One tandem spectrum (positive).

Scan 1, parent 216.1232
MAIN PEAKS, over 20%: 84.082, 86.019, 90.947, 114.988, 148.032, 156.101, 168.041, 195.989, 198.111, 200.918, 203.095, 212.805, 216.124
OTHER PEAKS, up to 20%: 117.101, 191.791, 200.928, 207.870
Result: Precursor loses H2O to 198.111, C2H4O2 to 156.101. Ion C10H18NO4+, likely [M+H]+ of C10H17NO4; structure open. Some main peaks are unassigned, so the spectrum may be mixed. Eluted at 35 s.

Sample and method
Species: Bacillus subtilis
Instrument: 6545 Q-TOF LC/MS
Preparation in this study: Culture extracts analysed by LC-MS/MS on an Agilent 6545 Q-TOF.
Strain: NCIB 3610
Project: Bacillus subtilis 3610 TTC induction preliminary results v1
Repository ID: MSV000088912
